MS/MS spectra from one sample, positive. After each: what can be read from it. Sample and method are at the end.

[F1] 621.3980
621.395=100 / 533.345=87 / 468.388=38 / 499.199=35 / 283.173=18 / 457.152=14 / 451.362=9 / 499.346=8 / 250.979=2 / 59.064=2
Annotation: Tentatively Polidocanol, CCCCCCCCCCCCOCCOCCOCCOCCOCCOCCOCCOCCOCCO or a related isomer (C30H62O10, [M+K]+). This ion alone may not settle the call. (p = 0.70). tR 97 s.
Fragment ions: 621.395 = C30H62KO10+ (precursor) | 533.345 = C26H54KO8+ (C4H8O2 lost) | 499.346 = C24H51O10+ | 451.362 = C24H51O7+ | 283.173 = C12H27O7+

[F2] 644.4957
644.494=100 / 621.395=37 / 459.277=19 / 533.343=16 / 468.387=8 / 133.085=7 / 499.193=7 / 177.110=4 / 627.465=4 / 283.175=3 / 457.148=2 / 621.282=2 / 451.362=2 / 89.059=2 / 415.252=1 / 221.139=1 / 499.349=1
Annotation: Composition C32H70NO11+; not identified further. A better scan would help confirm this. tR 97 s.

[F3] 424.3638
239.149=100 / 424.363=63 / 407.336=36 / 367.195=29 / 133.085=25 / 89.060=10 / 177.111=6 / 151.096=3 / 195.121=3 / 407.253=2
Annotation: Likely Laureth-5, CCCCCCCCCCCCOCCOCCOCCOCCOCCO or a close isomer (C22H46O6, [M+NH4]+). Likely class: Organooxygen compounds. (p = 0.77). tR 98 s.
Chance of each structure for C22H46O6 [M+NH4]+: Laureth-5, CCCCCCCCCCCCOCCOCCOCCOCCOCCO (0.77) | CCCCCCCCCCC(C)OCCOCCOCCOCCOCCO (0.04) | something else (0.19)
Fragment ions: 424.363 = C22H50NO6+ (precursor) | 407.336 = C22H47O6+ (NH3 lost) | 239.149 = C10H23O6+

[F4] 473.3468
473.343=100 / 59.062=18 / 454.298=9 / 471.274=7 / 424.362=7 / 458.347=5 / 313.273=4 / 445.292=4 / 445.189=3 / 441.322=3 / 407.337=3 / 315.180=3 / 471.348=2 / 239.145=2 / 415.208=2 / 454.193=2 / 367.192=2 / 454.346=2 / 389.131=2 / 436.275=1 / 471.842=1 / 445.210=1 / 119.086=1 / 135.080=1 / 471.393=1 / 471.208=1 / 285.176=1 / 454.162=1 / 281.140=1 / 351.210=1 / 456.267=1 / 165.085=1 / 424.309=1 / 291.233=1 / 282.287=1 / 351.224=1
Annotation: Composition C24H50NaO7+; not identified further. This ion alone may not settle the call. tR 98 s.

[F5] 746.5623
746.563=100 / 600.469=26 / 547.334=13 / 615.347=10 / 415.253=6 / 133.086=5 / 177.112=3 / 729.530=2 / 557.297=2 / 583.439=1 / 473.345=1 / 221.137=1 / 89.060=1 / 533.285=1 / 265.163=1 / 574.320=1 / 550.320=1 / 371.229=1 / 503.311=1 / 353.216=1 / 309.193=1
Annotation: Likely formula C37H76O13 ([M+NH4]+, ion C37H80NO13+). tR 99 s.

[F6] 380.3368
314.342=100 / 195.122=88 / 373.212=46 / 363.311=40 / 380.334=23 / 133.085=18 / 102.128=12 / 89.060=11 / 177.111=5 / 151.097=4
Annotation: Composition C20H46NO5+; not identified further. Likely class: Organooxygen compounds. (p = 0.97). tR 100 s.
Fragment ions: 380.334 = C20H46NO5+ (precursor) | 363.311 = C20H43O5+ (NH3 lost) | 195.122 = C8H19O5+

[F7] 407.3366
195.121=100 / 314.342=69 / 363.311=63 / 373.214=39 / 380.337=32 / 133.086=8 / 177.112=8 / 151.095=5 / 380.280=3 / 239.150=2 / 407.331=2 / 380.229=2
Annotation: Likely formula C22H46O6 ([M+H]+, ion C22H47O6+). Likely class: Organooxygen compounds. (p = 0.87). tR 100 s.
Chance of each structure for C22H46O6 [M+H]+: Laureth-5, CCCCCCCCCCCCOCCOCCOCCOCCOCCO (0.30) | something else (0.70)
Fragment ions: 363.311 = C20H43O5+ (C2H4O lost) | 195.121 = C8H19O5+ | 151.095 = C6H15O4+

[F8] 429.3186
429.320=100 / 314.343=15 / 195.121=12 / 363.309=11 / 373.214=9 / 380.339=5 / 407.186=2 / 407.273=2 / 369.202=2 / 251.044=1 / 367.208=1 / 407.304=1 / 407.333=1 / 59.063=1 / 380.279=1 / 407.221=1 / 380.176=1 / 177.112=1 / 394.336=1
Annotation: Ion formula probably C22H46NaO6+. This ion alone may not settle the call. tR 100 s.

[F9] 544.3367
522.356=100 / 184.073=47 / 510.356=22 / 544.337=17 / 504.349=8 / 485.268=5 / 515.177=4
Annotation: Composition C26H52NNaO7P+; not identified further. Some main peaks are unassigned, so the spectrum may be mixed. tR 101 s.

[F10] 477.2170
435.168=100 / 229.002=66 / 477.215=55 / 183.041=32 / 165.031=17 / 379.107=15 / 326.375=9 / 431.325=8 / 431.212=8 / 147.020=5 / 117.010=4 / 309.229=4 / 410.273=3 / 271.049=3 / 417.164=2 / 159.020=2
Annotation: Ion formula probably C22H39O7P2+. (p = 0.74). tR 103 s.
Fragment ions: 477.215 = C22H39O7P2+ (precursor) | 435.168 = C19H33O7P2+ (C3H6 lost) | 431.212 = C21H37O5P2+ (CH2O2 lost) | 379.107 = C15H25O7P2+ (C7H14 lost) | 229.002 = C5H11O6P2+ | 165.031 = C5H10O4P+ | 147.020 = C5H8O3P+

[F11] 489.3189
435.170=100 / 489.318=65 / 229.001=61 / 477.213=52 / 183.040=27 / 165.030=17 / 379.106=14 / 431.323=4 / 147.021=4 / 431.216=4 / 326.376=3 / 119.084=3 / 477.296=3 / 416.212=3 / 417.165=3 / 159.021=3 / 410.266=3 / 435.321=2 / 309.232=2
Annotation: Ion formula probably C24H50KO7+. This ion alone may not settle the call. Some main peaks are unassigned, so the spectrum may be mixed. tR 103 s.

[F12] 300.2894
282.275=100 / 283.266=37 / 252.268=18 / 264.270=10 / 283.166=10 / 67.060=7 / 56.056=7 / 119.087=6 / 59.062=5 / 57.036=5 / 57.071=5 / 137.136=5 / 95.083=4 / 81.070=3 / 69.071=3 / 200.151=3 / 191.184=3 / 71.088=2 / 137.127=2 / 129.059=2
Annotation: Likely formula C18H37NO2 ([M+H]+, ion C18H38NO2+). tR 105 s.

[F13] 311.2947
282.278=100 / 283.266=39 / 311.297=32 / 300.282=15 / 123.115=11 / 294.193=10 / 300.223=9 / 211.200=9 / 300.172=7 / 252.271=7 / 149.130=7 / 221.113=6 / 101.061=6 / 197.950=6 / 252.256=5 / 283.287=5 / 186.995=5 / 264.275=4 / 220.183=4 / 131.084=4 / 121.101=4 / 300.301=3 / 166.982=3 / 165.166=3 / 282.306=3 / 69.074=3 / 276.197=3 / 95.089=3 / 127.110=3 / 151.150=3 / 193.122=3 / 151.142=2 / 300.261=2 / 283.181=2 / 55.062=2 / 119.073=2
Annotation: Ion formula probably C20H39O2+. Some main peaks are unassigned, so the spectrum may be mixed. tR 105 s.

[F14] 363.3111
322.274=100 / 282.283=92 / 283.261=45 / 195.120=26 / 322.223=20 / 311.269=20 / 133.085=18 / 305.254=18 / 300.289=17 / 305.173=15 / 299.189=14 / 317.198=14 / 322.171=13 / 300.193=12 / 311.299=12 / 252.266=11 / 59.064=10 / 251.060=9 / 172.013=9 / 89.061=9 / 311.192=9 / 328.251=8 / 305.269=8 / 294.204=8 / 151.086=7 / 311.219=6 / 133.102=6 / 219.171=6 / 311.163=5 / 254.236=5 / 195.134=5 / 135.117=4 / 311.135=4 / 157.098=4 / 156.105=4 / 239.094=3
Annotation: Composition C20H43O5+; not identified further. A better scan would help confirm this. tR 105 s.

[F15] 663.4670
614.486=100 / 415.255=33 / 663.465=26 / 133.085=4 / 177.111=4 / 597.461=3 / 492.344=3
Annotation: Ion formula probably C33H68NaO11+. This ion alone may not settle the call. Some main peaks are unassigned, so the spectrum may be mixed. tR 107 s.

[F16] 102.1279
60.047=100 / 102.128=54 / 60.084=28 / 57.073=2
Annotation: Ion formula probably C6H16N+. Some main peaks are unassigned, so the spectrum may be mixed. tR 108 s.

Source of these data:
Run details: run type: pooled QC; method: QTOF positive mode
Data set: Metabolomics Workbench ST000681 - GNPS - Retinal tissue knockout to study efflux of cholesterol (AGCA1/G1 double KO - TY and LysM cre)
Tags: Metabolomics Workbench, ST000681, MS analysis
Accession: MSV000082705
